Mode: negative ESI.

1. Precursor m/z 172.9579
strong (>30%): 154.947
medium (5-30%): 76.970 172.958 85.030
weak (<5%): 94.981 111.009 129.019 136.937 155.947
Candidate ion formulas, none certain: C5H2ClN2OS- (score 0.23, explains 42%). Losses from the precursor: H2O to 154.947. Retention time: 483 s. CE 77.

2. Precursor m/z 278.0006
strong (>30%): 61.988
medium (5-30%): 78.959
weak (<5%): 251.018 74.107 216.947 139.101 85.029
Candidate ion formulas, none certain: C7H9N3O5PS- (score 0.62, explains 69%). Retention time: 483 s. CE 77.

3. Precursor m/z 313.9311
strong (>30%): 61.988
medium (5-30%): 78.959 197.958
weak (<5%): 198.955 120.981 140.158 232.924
Candidate ion formulas, none certain: C5H5N3O7PS2- (score 0.12, explains 75%). Retention time: 482 s. CE 77.

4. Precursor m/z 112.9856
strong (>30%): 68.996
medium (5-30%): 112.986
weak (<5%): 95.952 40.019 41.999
Likely Trifluoroacetic acid, O=C(O)C(F)(F)F (C2HF3O2, [M-H]-). Retention time: 479 s. CE 77.
Assigned peaks: 68.996: CF3-; 112.986: C2F3O2- precursor
Chance of each structure for C2HF3O2 [M-H]-: 0.82 Trifluoroacetic acid, O=C(O)C(F)(F)F; 0.18 not listed

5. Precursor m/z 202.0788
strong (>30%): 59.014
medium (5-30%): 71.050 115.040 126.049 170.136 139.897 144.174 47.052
Unknown. Retention time: 481 s. CE 77.

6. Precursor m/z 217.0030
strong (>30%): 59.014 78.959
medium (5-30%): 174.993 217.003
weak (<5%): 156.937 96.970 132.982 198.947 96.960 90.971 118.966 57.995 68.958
Candidate ion formulas, none certain: C4H11O6P2- (score 0.34, explains 51%). Losses from the precursor: C2H2O to 174.993. Low-mass fragments fit 59.014 C2H3O2-. Retention time: 479 s. CE 77.

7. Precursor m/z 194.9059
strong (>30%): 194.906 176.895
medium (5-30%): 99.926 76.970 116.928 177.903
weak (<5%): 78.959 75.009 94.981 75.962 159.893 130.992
Likely inorganic or metal-containing ion. Retention time: 480 s. CE 77.

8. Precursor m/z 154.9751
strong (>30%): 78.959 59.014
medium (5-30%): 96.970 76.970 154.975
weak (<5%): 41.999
Likely 2-Phosphoglycolic Acid, O=C(O)COP(=O)(O)O (C2H5O6P, [M-H]-). Class: Organic phosphoric acids and derivatives. The spectrum may be mixed. Retention time: 481 s. CE 77.
Assigned peaks: 59.014: C2H3O2- acetate or sugar cross-ring ion; 78.959: O3P- metaphosphate; 96.970: H2O4P- dihydrogen phosphate; 154.975: C2H4O6P- precursor
Chance of each structure for C2H5O6P [M-H]-: 0.81 2-Phosphoglycolic Acid, O=C(O)COP(=O)(O)O; 0.19 not listed

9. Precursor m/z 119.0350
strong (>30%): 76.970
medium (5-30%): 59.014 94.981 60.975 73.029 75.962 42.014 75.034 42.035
Composition C4H7O4-; not identified further. Retention time: 482 s. CE 77.

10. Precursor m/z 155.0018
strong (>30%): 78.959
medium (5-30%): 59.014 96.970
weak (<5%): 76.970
Likely inorganic or metal-containing ion. Retention time: 483 s. CE 77.

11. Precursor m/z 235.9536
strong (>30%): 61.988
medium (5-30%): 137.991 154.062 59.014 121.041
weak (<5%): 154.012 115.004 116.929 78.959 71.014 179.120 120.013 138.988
Not annotated. Retention time: 479 s. CE 77.

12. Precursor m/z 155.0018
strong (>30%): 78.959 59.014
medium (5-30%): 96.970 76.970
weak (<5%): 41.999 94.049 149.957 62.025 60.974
Likely inorganic or metal-containing ion. Retention time: 478 s. CE 77.

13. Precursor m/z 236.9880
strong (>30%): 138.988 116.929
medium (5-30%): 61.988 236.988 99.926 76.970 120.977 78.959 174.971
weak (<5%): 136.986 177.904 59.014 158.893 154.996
Likely inorganic or metal-containing ion. Retention time: 483 s. CE 77.

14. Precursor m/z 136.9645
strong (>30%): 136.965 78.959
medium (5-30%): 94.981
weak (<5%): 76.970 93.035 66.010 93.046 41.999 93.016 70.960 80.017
Ion formula probably C2H2O5P-. Retention time: 481 s. CE 77.
Assigned peaks: 78.959: O3P-; 136.965: C2H2O5P- precursor
Chance of each structure for C2H3O5P [M-H]-: 0.11 O=C1COP(=O)(O)O1 (in silico); 0.89 not listed

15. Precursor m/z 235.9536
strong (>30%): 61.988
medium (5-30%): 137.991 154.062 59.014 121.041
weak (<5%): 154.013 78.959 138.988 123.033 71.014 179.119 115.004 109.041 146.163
No annotation. Retention time: 483 s. CE 77.

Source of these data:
Organism or sample type: Mus musculus
Instrument: Thermo orbitrap exploris 240
Material: differentiated brown adipocytes
Genotype: control (empty vector)
Treatment: unlabeled BCAA
Run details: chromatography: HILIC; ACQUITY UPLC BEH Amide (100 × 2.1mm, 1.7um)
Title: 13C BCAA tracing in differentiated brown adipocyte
